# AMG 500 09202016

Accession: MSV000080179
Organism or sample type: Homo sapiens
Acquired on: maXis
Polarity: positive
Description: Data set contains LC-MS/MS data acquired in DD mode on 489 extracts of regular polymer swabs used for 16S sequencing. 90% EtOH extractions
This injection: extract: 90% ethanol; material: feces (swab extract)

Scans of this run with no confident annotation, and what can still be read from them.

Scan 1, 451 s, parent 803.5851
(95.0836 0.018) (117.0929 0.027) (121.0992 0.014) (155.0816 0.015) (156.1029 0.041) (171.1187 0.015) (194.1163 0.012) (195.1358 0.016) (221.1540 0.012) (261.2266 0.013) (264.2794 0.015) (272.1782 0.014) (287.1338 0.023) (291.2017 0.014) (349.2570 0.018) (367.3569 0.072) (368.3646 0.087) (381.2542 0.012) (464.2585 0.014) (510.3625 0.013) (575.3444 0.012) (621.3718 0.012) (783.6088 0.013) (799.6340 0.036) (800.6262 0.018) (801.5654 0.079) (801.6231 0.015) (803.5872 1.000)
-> By mass alone: 155.0816 C7H11N2O2+. No formula scored well. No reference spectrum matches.

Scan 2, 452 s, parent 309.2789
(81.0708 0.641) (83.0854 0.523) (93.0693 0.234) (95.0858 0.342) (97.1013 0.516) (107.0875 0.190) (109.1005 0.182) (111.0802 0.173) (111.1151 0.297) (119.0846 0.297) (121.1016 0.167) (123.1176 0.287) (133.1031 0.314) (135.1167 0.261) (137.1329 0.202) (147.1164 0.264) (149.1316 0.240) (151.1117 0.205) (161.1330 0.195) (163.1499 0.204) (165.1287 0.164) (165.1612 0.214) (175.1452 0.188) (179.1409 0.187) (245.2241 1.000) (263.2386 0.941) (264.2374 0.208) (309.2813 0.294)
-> Composition C20H37O2+; not identified further. Class: Fatty Acyls. This scan alone may not settle the call.
Assigned peaks: m/z 81.0708 C6H9+; m/z 83.0854 C6H11+; m/z 93.0693 C7H9+; m/z 95.0858 C7H11+; m/z 97.1013 C7H13+; m/z 109.1005 C8H13+; m/z 111.0802 C7H11O+; m/z 119.0846 C9H11+; m/z 121.1016 C9H13+; m/z 123.1176 C9H15+; m/z 135.1167 C10H15+; m/z 137.1329 C10H17+; m/z 147.1164 C11H15+; m/z 149.1316 C11H17+; m/z 151.1117 C10H15O+; m/z 161.1330 C12H17+; m/z 309.2813 C20H37O2+ (precursor)

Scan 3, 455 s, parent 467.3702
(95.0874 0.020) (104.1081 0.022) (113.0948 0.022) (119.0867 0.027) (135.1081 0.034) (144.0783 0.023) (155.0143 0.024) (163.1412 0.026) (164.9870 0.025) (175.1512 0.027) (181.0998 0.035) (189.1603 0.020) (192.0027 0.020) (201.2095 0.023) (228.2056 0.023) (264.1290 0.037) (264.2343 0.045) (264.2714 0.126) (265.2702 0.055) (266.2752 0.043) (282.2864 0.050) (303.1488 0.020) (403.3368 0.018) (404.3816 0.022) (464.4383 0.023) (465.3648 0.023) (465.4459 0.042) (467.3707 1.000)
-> Best ion formula, uncertain: C26H52NaO5+. Another ion of the same compound would help confirm this.

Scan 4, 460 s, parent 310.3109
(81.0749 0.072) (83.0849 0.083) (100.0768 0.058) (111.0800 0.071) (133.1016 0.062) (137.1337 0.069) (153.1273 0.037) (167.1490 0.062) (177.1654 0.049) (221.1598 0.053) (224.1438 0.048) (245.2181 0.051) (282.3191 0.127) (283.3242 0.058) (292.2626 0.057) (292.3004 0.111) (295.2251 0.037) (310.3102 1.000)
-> Best ion formula, uncertain: C20H40NO+.

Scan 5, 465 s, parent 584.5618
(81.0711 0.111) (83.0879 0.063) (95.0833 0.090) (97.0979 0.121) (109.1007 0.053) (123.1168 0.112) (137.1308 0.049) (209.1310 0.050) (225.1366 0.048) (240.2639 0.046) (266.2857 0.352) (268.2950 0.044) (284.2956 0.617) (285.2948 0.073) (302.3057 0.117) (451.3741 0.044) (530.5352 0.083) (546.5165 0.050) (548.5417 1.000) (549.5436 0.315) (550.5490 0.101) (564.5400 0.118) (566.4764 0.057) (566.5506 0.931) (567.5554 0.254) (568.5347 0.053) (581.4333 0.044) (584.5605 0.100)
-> Tentatively the lipid Cer 36:0;O3 (C36H73NO4, [M+H]+).
Assigned peaks: m/z 109.1007 C8H13+; m/z 123.1168 C9H15+; m/z 284.2956 C18H38NO+; m/z 302.3057 C18H40NO2+; m/z 548.5417 C36H70NO2+; m/z 566.5506 C36H72NO3+; m/z 584.5605 C36H74NO4+ (precursor)

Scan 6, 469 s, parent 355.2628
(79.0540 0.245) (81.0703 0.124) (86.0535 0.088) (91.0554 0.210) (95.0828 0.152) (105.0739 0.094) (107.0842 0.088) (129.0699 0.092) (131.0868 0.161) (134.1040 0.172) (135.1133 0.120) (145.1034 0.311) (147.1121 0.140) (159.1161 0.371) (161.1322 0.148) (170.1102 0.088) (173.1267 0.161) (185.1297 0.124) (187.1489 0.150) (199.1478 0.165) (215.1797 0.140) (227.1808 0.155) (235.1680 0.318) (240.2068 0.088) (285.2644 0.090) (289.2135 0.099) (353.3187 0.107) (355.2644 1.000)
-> Composition C24H35O2+; not identified further.

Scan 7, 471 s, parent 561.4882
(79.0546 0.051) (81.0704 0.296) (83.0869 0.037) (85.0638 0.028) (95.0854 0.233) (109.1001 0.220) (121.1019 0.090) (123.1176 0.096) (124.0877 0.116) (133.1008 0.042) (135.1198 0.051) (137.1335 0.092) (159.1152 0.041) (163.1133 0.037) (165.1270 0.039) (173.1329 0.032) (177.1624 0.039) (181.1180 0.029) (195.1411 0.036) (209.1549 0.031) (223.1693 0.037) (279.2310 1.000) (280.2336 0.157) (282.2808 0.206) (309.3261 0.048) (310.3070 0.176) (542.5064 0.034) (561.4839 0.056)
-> Best ion formula, uncertain: C36H65O4+.
Assigned peaks: m/z 79.0546 C6H7+; m/z 81.0704 C6H9+; m/z 95.0854 C7H11+; m/z 121.1019 C9H13+; m/z 123.1176 C9H15+; m/z 133.1008 C10H13+; m/z 137.1335 C10H17+; m/z 279.2310 C18H31O2+; m/z 561.4839 C36H65O4+ (precursor)

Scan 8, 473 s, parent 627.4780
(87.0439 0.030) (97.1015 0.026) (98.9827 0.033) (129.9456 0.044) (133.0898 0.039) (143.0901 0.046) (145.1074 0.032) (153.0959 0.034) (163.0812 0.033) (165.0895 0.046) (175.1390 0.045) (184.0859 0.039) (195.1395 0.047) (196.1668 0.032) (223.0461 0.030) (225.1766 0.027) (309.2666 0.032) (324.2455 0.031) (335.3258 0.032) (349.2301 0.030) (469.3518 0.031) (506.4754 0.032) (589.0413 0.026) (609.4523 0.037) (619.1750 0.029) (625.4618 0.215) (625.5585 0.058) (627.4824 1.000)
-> By mass alone: 97.1015 C7H13+, 87.0439 C4H7O2+. No formula scored well. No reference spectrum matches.

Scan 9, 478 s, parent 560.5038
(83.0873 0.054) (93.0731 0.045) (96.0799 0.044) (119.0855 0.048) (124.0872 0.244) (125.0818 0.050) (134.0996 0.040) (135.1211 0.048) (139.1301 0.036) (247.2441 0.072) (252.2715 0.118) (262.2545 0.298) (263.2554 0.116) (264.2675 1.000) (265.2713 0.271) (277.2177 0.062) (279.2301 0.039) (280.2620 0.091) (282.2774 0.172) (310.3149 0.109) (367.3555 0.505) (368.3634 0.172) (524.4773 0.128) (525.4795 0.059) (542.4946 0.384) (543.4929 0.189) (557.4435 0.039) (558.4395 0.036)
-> Composition C36H66NO3+; not identified further.

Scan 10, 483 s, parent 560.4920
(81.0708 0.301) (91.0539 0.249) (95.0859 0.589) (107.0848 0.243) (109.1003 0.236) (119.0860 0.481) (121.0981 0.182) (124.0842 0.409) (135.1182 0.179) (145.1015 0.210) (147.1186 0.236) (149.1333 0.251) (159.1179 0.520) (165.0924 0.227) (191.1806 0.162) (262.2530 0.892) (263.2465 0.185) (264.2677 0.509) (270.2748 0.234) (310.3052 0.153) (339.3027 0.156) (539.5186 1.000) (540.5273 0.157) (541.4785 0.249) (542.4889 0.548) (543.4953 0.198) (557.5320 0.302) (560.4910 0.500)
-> By mass alone: 145.1015 C11H13+, 119.0860 C9H11+, 95.0859 C7H11+, 91.0539 C7H7+. Commonly read as 91.0539 (benzyl or tropylium), though other structures fit. No formula scored well. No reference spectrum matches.

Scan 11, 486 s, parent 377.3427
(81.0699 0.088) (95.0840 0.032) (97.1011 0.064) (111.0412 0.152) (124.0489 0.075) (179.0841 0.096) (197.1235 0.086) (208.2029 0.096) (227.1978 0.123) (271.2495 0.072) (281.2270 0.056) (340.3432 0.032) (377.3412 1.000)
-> Best ion formula, uncertain: C25H45O2+. This scan alone may not settle the call.

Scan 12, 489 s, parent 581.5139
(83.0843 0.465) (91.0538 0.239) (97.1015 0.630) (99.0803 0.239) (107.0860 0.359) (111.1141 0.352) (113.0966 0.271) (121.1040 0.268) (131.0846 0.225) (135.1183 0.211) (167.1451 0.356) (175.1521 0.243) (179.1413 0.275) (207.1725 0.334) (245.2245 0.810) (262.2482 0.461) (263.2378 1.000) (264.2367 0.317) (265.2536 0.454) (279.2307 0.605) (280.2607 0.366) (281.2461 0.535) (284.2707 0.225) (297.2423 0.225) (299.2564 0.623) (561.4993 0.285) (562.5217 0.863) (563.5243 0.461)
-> Best ion formula, uncertain: C36H69O5+.

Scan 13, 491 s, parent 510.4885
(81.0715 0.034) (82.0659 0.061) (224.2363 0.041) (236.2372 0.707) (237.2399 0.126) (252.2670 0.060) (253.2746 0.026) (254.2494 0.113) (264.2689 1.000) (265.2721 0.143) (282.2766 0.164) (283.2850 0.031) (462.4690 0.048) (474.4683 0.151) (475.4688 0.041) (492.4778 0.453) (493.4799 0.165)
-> Tentatively the lipid Cer 32:1;O2 (C32H63NO3, [M+H]+). This scan alone may not settle the call.
Assigned peaks: m/z 82.0659 C5H8N+; m/z 236.2372 C16H30N+; m/z 264.2689 C18H34N+; m/z 474.4683 C32H60NO+; m/z 492.4778 C32H62NO2+

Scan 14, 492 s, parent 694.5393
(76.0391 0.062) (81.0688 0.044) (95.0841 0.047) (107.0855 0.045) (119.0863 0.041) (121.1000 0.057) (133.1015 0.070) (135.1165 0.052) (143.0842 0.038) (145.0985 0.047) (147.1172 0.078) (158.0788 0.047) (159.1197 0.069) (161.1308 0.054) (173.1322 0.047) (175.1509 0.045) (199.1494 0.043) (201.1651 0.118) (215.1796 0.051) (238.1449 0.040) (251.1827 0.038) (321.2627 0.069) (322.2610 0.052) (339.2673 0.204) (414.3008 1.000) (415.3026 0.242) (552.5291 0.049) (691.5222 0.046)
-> [M+H-H2O]+ of C44H73NO6; a weak lead is CCCCCC=CCC=CCCCCCCCC(=O)OC1CCC2(C)C(CCC3C2CC(O)C2(C)C(C(C)CCC(=O)NCC(=O)O)CCC32)C1 or something close to it.
Structure candidates for C44H73NO6 [M+H-H2O]+, most likely first: CCCCCC=CCC=CCCCCCCCC(=O)OC1CCC2(C)C(CCC3C2CC(O)C2(C)C(C(C)CCC(=O)NCC(=O)O)CCC32)C1: 0.55; none of these: 0.45
Assigned peaks: m/z 76.0391 C2H6NO2+; m/z 107.0855 C8H11+; m/z 119.0863 C9H11+; m/z 133.1015 C10H13+; m/z 135.1165 C10H15+; m/z 147.1172 C11H15+; m/z 173.1322 C13H17+; m/z 215.1796 C16H23+; m/z 321.2627 C17H37O5+; m/z 339.2673 C24H35O+; m/z 414.3008 C26H40NO3+

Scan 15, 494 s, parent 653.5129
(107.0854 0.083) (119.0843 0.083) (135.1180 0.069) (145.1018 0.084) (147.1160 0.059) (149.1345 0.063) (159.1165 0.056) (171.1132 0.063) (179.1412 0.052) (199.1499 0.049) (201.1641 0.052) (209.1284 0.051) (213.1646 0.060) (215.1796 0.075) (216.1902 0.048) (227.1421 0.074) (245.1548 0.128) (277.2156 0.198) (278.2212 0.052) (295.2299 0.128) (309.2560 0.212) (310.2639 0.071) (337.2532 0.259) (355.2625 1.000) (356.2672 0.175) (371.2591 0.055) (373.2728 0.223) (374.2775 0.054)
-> C42H69O5+; most likely C42H68O5 as [M+H]+. No structure assigned. Class: Steroids and steroid derivatives.
Structure candidates for C42H68O5 [M+H]+, most likely first: CCCCCC=CCC=CCCCCCCCC(=O)OC1CCC2(C)C(CCC3C2CC(=O)C2(C)C(C(C)CCC(=O)O)CCC32)C1 (in silico): 0.19; none of these: 0.81
Assigned peaks: m/z 107.0854 C8H11+; m/z 145.1018 C11H13+; m/z 147.1160 C11H15+; m/z 159.1165 C12H15+; m/z 201.1641 C15H21+; m/z 213.1646 C16H21+; m/z 215.1796 C16H23+; m/z 277.2156 C18H29O2+; m/z 337.2532 C24H33O+; m/z 355.2625 C24H35O2+; m/z 371.2591 C24H35O3+; m/z 373.2728 C24H37O3+

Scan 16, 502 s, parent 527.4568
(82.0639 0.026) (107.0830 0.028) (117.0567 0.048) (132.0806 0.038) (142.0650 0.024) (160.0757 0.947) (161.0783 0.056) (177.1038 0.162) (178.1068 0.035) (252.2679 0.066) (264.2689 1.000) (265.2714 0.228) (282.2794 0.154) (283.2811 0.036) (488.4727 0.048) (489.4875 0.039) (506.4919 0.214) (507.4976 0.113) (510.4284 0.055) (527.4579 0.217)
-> [M+H]+ of C34H58N2O2; a weak lead is N-lignoceroyl-5-hydroxytryptamide, CCCCCCCCCCCCCCCCCCCCCCCC(=O)NCCc1c[nH]c2ccc(O)cc12 or something close to it. Class: Indoles and derivatives.
Structure candidates for C34H58N2O2 [M+H]+, most likely first: N-lignoceroyl-5-hydroxytryptamide, CCCCCCCCCCCCCCCCCCCCCCCC(=O)NCCc1c[nH]c2ccc(O)cc12: 0.55; none of these: 0.45
Assigned peaks: m/z 160.0757 C10H10NO+; m/z 252.2679 C17H34N+; m/z 264.2689 C18H34N+; m/z 282.2794 C18H36NO+; m/z 527.4579 C34H59N2O2+ (precursor)

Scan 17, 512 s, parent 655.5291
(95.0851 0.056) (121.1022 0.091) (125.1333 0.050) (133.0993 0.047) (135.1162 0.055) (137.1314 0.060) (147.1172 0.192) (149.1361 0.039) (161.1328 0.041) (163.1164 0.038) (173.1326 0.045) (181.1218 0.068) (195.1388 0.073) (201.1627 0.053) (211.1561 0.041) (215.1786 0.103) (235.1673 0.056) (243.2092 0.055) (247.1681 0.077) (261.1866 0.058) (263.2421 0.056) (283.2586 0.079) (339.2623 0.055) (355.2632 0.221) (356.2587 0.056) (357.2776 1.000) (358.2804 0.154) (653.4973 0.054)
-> [M+H]+ of C42H70O5; a weak lead is CCCCCC=CCC=CCCCCCCCC(=O)OC1CCC2(C)C(CCC3C2CC(O)C2(C)C(C(C)CCC(=O)O)CCC32)C1 or something close to it. Class: Steroids and steroid derivatives.
Structure candidates for C42H70O5 [M+H]+, most likely first: CCCCCC=CCC=CCCCCCCCC(=O)OC1CCC2(C)C(CCC3C2CC(O)C2(C)C(C(C)CCC(=O)O)CCC32)C1: 0.43; none of these: 0.57
Assigned peaks: m/z 95.0851 C7H11+; m/z 121.1022 C9H13+; m/z 125.1333 C9H17+; m/z 135.1162 C10H15+; m/z 147.1172 C11H15+; m/z 161.1328 C12H17+; m/z 173.1326 C13H17+; m/z 181.1218 C11H17O2+; m/z 195.1388 C12H19O2+; m/z 215.1786 C16H23+; m/z 355.2632 C24H35O2+; m/z 357.2776 C24H37O2+

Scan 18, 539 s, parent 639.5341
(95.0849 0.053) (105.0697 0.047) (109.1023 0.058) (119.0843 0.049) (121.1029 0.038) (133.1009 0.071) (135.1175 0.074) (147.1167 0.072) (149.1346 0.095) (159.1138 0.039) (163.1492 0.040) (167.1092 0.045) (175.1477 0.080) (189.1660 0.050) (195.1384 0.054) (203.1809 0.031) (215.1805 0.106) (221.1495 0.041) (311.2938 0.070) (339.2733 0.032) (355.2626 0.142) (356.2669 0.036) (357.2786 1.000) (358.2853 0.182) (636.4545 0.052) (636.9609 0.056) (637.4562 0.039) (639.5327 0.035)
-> Best ion formula, uncertain: C42H71O4+. Class: Steroids and steroid derivatives.
Assigned peaks: m/z 95.0849 C7H11+; m/z 105.0697 C8H9+; m/z 133.1009 C10H13+; m/z 135.1175 C10H15+; m/z 147.1167 C11H15+; m/z 175.1477 C13H19+; m/z 195.1384 C12H19O2+; m/z 215.1805 C16H23+; m/z 311.2938 C20H39O2+; m/z 355.2626 C24H35O2+; m/z 357.2786 C24H37O2+; m/z 639.5327 C42H71O4+ (precursor)

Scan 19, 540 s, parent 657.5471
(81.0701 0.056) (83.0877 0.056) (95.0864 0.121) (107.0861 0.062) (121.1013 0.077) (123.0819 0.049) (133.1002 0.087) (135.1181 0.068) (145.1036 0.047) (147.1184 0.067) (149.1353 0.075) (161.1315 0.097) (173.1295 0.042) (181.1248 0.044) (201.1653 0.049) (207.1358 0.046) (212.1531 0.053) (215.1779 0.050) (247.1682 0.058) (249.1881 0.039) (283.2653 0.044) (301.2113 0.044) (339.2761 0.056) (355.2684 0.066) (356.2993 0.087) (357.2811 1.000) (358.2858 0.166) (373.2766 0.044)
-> By mass alone: 121.1013 C9H13+, 107.0861 C8H11+, 81.0701 C6H9+. No formula scored well. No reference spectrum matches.
